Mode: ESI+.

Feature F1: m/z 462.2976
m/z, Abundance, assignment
95.0849, 20, C7H11+
97.0650, 12, C6H9O+
99.0454, 6, C5H7O2+
107.0857, 12, C8H11+
119.0910, 6, 
121.0994, 11, 
123.0796, 10, C8H11O+
123.1154, 9, C9H15+
125.0592, 7, C7H9O2+
135.1160, 12, C10H15+
137.0990, 8, 
149.0957, 100, C10H13O+
149.1316, 10, C11H17+
150.0998, 7, 
151.0750, 28, C9H11O2+
161.1366, 9, 
169.0856, 8, C9H13O3+
174.1022, 7, 
175.1105, 18, C12H15O+
175.1464, 9, 
177.0933, 7, 
177.1634, 7, C13H21+
179.0687, 10, C10H11O3+
181.0822, 6, 
189.1274, 89, C13H17O+
190.1293, 13, 
191.1052, 15, C12H15O2+
193.0871, 10, C11H13O3+
195.1039, 7, 
197.0767, 9, 
203.1420, 11, C14H19O+
217.1198, 7, 
255.1234, 10, 
290.2851, 13, C20H36N+
308.2957, 11, C20H38NO+
423.3269, 9, 
Ion formula probably C23H45NO6P+. This ion alone may not settle the call. (p = 0.68). RT 392 s.

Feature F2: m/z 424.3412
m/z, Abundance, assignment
83.0846, 7, C6H11+
85.0279, 80, C4H5O2+
95.0856, 14, C7H11+
97.0646, 10, C6H9O+
99.0454, 6, C5H7O2+
105.0690, 4, C8H9+
107.0848, 6, C8H11+
109.1000, 11, C8H13+
111.0806, 5, C7H11O+
121.0622, 5, 
121.0990, 11, 
123.0405, 7, 
123.0815, 8, C8H11O+
123.1158, 8, C9H15+
133.0997, 5, 
144.1018, 9, C7H14NO2+
147.1166, 15, C11H15+
149.0957, 100, C10H13O+
150.1003, 9, 
151.0745, 7, C9H11O2+
159.1161, 5, C12H15+
165.0896, 4, C10H13O2+
175.1129, 4, C12H15O+
175.1469, 6, C13H19+
189.1256, 5, 
201.1245, 4, 
201.1644, 9, C15H21+
209.0763, 7, 
237.1083, 10, 
317.1776, 10, 
335.1878, 28, 
336.1920, 5, 
339.1872, 4, 
353.1974, 17, 
354.1987, 9, 
424.3399, 94, C25H46NO4+ precursor
Ion formula C25H46NO4+; adduct and structure open. Likely class: Fatty Acyls. This scan alone may not settle the call. (p = 0.94). RT 397 s.

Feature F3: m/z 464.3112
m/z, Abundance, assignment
81.0716, 7, C6H9+
98.9843, 42, H4O4P+
105.0700, 7, C8H9+
107.0870, 3, 
109.0653, 4, C7H9O+
109.1018, 4, 
115.0751, 4, 
121.1011, 9, C9H13+
123.0412, 10, 
123.0803, 8, C8H11O+
125.0946, 5, C8H13O+
133.1007, 4, 
135.1154, 4, C10H15+
137.0571, 4, 
137.0956, 6, C9H13O+
145.1007, 4, C11H13+
149.0944, 20, 
149.1321, 5, C11H17+
153.0910, 4, 
155.0102, 100, C3H8O5P+
161.0956, 5, C11H13O+
165.0892, 4, 
173.0216, 7, C3H10O6P+
189.1277, 4, 
205.1228, 4, 
221.1134, 4, 
229.0499, 4, 
235.1320, 6, C14H19O3+
292.2993, 57, C20H38N+
293.1393, 4, 
293.3003, 17, 
295.1519, 4, 
310.3105, 20, C20H40NO+
390.2743, 6, C20H41NO4P+ (C3H6O2 lost)
411.3284, 5, 
462.3103, 4, 
Ion formula probably C23H47NO6P+. (p = 0.59). RT 413 s.

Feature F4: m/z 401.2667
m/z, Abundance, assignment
105.0714, 3, 
107.0846, 5, C8H11+
109.0628, 4, 
109.0985, 3, 
111.0823, 3, 
121.1001, 4, C9H13+
123.0413, 7, 
123.0795, 13, C8H11O+
123.1169, 5, C9H15+
131.0851, 3, 
133.0971, 3, 
135.0813, 3, 
135.1160, 9, C10H15+
147.1167, 5, C11H15+
149.0972, 3, 
149.1312, 4, 
151.0751, 100, C9H11O2+
152.0783, 6, 
163.1107, 3, 
165.0892, 4, 
173.0949, 3, 
176.0807, 3, 
177.0900, 14, C11H13O2+
183.0598, 3, 
187.1092, 2, 
189.0916, 3, 
189.1280, 3, 
191.1063, 44, C12H15O2+
192.1099, 8, 
193.1202, 3, 
197.0765, 4, 
203.1076, 3, 
205.1211, 29, C13H17O2+
206.1232, 3, 
217.1223, 3, 
255.1170, 4, 
[M+H]+ of C25H36O4; best candidate, uncertain: 11'-carboxy-gamma-tocotrienol, CC(=CCCC1(C)CCc2cc(O)c(C)c(C)c2O1)CCC=C(C)CCC(=O)O. Likely class: Prenol lipids. (p = 0.56). RT 426 s.
Ranked candidates for C25H36O4 [M+H]+: 11'-carboxy-gamma-tocotrienol, CC(=CCCC1(C)CCc2cc(O)c(C)c(C)c2O1)CCC=C(C)CCC(=O)O (0.56); something else (0.44)

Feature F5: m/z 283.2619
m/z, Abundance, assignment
69.0707, 32, C5H9+
71.0502, 9, C4H7O+
79.0545, 38, C6H7+
81.0707, 38, C6H9+
82.0740, 11, 
83.0854, 56, C6H11+
93.0697, 63, C7H9+
94.0731, 8, 
95.0855, 56, C7H11+
97.0653, 60, C6H9O+
97.1008, 46, C7H13+
105.0698, 11, C8H9+
107.0853, 93, C8H11+
109.1006, 60, C8H13+
111.0802, 33, C7H11O+
111.1170, 25, C8H15+
121.1004, 73, C9H13+
123.0816, 11, C8H11O+
123.1164, 19, C9H15+
125.0961, 27, C8H13O+
133.1002, 9, C10H13+
135.1153, 100, 
136.1211, 12, 
137.1316, 14, C10H17+
139.1115, 28, C9H15O+
149.1315, 61, C11H17+
151.1487, 9, C11H19+
153.1277, 17, C10H17O+
163.1485, 49, 
167.1434, 12, C11H19O+
177.1633, 33, 
191.1768, 17, 
205.1951, 17, C15H25+ (C3H10O2 lost)
209.1895, 13, C14H25O+ (C4H10O lost)
247.2429, 23, C18H31+ (2 H2O lost)
265.2487, 11, 
Likely formula C18H34O2 ([M+H]+, ion C18H35O2+). Likely class: Fatty Acyls. (p = 0.85). RT 429 s.

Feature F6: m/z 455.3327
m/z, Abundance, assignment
95.0489, 4, C6H7O+
97.0631, 8, C4H10NaO+
105.0699, 6, C8H9+
109.0637, 7, 
115.0373, 10, C3H8NaO3+
121.1056, 6, 
123.0408, 12, C5H8NaO2+
123.0795, 17, 
133.1019, 8, C10H13+
135.1202, 5, 
137.0585, 5, 
137.0938, 5, C7H14NaO+
137.1314, 5, 
149.0955, 5, C10H13O+
149.1317, 7, 
163.0738, 5, 
165.0883, 5, C8H14NaO2+
177.1255, 5, C10H18NaO+
179.0674, 9, 
187.1087, 6, 
189.1640, 5, C14H21+
193.0824, 12, 
195.0989, 7, C9H16NaO3+
197.0795, 6, 
209.0746, 5, 
211.0917, 6, 
221.1138, 6, 
235.1282, 5, 
237.1109, 7, 
251.1223, 6, 
253.1389, 6, C12H22NaO4+
255.1143, 5, 
323.1527, 5, 
453.2056, 10, 
453.3160, 5, 
455.3315, 100, C24H48NaO6+ precursor
Ion formula probably C24H48NaO6+. This scan alone may not settle the call. (p = 0.78). RT 438 s.

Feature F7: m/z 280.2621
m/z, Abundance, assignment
67.0541, 16, C5H7+
69.0697, 25, C5H9+
79.0544, 17, C6H7+
81.0701, 60, C6H9+
83.0854, 32, C6H11+
84.0822, 7, C5H10N+
91.0538, 26, C7H7+
93.0695, 28, C7H9+
95.0854, 100, C7H11+
97.0641, 12, C6H9O+
97.1008, 20, C7H13+
100.0753, 14, C5H10NO+
105.0698, 24, C8H9+
107.0854, 23, C8H11+
109.0650, 9, C7H9O+
109.1009, 46, C8H13+
111.0796, 8, C7H11O+
114.0914, 13, C6H12NO+
119.0849, 31, C9H11+
121.1003, 27, C9H13+
123.0798, 6, C8H11O+
123.1162, 20, C9H15+
128.1063, 7, C7H14NO+
133.1005, 35, C10H13+
135.1153, 14, 
137.0956, 6, C9H13O+
137.1319, 7, C10H17+
147.1162, 32, C11H15+
149.1315, 12, C11H17+
161.1323, 18, 
163.1476, 9, C12H19+
165.1258, 6, 
175.1467, 9, 
189.1626, 7, 
245.2261, 17, C18H29+ (H2O + NH3 lost)
263.2360, 12, C18H31O+ (NH3 lost)
Likely the lipid FA 18:2 amide (C18H33NO, [M+H]+). (p = 0.77). RT 452 s.

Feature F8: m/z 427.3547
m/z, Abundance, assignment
83.0858, 5, C6H11+
93.0695, 4, C7H9+
95.0858, 8, C7H11+
97.0644, 5, C6H9O+
107.0849, 4, C8H11+
109.1004, 7, C8H13+
121.0596, 5, 
123.0410, 17, 
123.0797, 8, C8H11O+
123.1157, 5, C9H15+
135.0780, 4, 
137.0969, 8, C9H13O+
137.1308, 4, 
149.0981, 6, 
151.0749, 5, C9H11O2+
159.1177, 4, C12H15+
163.0736, 5, 
163.1108, 8, C11H15O+
165.0897, 100, C10H13O2+
166.0934, 6, 
175.1094, 5, 
177.0901, 12, C11H13O2+
181.0811, 6, 
183.0608, 4, 
191.1036, 7, 
193.0812, 4, 
195.0990, 5, 
197.0795, 6, 
203.1035, 7, 
205.1204, 12, 
209.0776, 11, 
219.1361, 6, C14H19O2+
221.1169, 7, 
223.0930, 6, 
237.1104, 4, 
425.2172, 5, 
Ion formula probably C29H47O2+. (p = 0.56). RT 495 s.

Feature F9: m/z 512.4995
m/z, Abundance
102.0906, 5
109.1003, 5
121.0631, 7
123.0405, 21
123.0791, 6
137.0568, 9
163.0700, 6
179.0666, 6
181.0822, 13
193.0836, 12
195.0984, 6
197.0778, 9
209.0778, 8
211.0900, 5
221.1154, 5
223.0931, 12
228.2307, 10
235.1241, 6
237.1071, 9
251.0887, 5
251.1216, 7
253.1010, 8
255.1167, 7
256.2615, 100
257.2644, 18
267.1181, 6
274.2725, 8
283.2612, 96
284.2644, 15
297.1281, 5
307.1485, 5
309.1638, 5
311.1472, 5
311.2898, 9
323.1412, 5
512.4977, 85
Tentative formulas, best first: C32H66NO3+ (score 0.17, explains 40%). RT 545 s.

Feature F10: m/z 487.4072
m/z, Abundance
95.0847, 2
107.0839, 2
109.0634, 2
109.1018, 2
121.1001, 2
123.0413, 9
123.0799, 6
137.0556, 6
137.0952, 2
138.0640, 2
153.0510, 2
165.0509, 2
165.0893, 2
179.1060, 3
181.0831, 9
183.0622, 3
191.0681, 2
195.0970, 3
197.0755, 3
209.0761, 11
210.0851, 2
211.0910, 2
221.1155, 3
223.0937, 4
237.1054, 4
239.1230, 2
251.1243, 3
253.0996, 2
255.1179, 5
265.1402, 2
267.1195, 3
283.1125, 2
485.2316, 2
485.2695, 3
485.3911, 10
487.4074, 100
Fragments with one fitting formula: 109.1018 C8H13+. RT 560 s.

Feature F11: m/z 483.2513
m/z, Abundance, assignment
95.0846, 17, 
121.0618, 24, C6H10NaO+
123.0413, 100, C5H8NaO2+
123.0796, 33, 
137.0574, 14, C6H10NaO2+
153.0524, 18, C6H10NaO3+
155.1046, 15, C7H16NaO2+
165.0502, 23, 
177.0869, 17, 
179.0656, 30, 
179.1019, 30, 
181.0813, 53, 
183.0614, 19, C7H12NaO4+
191.1785, 19, 
193.0806, 22, 
195.0966, 31, 
197.0759, 39, 
209.0768, 45, C9H14NaO4+
221.0725, 17, 
221.1146, 60, C11H18NaO3+
235.1285, 30, C12H20NaO3+
237.1065, 51, 
237.1444, 17, C12H22NaO3+
251.1263, 24, 
253.1040, 30, 
253.1384, 15, 
255.1183, 20, 
265.1003, 19, 
267.1180, 21, C12H20NaO5+
277.1396, 22, C14H22NaO4+
293.1286, 17, 
295.1485, 42, 
353.1865, 16, 
421.2625, 15, 
481.2378, 39, 
483.2480, 41, 
Ion formula probably C23H40NaO9+. This scan alone may not settle the call. (p = 0.65). RT 563 s.

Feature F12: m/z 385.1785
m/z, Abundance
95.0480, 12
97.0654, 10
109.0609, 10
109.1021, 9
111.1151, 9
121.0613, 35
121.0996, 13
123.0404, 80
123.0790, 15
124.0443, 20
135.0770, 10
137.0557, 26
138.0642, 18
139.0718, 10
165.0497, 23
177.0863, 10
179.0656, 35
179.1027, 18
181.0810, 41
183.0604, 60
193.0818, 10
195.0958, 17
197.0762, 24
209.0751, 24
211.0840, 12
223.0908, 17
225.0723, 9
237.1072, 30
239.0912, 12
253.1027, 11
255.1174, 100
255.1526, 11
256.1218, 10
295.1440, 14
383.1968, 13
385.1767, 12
Fragments with one fitting formula: 109.1021 C8H13+. Tentative formulas, best first: C18H29N2O5S+ (score 0.15, explains 93%). RT 615 s.

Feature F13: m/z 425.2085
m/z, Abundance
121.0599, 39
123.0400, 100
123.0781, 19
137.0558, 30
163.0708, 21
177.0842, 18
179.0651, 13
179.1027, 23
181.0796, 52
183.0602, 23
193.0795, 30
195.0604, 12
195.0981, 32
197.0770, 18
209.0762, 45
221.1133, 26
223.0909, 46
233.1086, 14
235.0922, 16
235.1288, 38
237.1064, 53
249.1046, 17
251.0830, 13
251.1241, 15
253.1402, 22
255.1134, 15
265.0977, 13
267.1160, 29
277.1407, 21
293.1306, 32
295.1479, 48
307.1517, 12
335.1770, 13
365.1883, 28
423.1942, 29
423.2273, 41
Precursor loses C2H4O2 to 365.1883. RT 651 s.

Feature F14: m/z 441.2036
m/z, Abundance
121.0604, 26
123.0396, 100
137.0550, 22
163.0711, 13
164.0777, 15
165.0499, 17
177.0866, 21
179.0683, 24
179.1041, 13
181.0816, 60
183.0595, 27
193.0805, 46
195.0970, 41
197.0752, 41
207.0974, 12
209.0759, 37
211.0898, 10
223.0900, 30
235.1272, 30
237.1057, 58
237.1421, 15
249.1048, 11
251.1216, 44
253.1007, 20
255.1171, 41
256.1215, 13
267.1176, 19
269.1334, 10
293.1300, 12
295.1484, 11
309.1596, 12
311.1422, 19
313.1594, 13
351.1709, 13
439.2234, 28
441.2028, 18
Precursor loses C5H8O4 to 309.1596, C6H10O4 to 295.1484. RT 671 s.

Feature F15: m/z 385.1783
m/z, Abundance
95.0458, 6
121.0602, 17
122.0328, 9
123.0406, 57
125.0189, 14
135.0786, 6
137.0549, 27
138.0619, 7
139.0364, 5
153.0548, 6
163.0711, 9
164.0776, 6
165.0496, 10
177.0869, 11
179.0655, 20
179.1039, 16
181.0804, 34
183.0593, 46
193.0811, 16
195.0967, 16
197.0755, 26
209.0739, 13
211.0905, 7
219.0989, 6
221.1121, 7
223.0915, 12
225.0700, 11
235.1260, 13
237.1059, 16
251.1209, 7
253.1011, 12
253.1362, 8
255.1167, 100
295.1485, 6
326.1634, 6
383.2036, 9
Tentative formulas, best first: C18H29N2O5S+ (score 0.14, explains 100%). RT 679 s.

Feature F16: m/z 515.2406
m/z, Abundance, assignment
121.0610, 27, C3H9N2O3+
123.0403, 100, 
137.0556, 48, 
165.0504, 22, C4H9N2O5+
179.0643, 19, 
181.0807, 70, 
183.0594, 35, 
193.0813, 28, C6H13N2O5+
195.0970, 50, C6H15N2O5+
197.0763, 61, C5H13N2O6+
209.0764, 49, 
211.0914, 25, 
221.1113, 22, 
223.0903, 35, 
235.1287, 18, 
237.1077, 38, 
239.0839, 16, 
239.1224, 16, 
249.1073, 13, 
251.1224, 26, 
253.1019, 23, 
253.1369, 18, 
255.1180, 44, 
267.1144, 28, C16H15N2O2+
271.1141, 23, 
283.1103, 18, 
283.2596, 31, C14H31N6+
295.1482, 20, C11H23N2O7+
297.1269, 14, C10H21N2O8+
309.1291, 14, 
311.1413, 16, C18H19N2O3+
325.1590, 28, 
385.1782, 13, 
512.4985, 26, 
513.2588, 16, 
513.3799, 14, 
Ion formula probably C21H35N6O9+. The call may need more than this one scan. (p = 0.55). RT 683 s.

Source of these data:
Organism: Mus musculus
MS platform: maXis
Study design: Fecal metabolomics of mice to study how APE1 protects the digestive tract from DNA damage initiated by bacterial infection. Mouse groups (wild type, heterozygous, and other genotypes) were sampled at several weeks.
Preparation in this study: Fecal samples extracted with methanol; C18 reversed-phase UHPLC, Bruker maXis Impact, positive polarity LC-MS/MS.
Extract: methanol
Method: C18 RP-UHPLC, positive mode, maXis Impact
Material: feces
Study: SEED Mouse Fecal
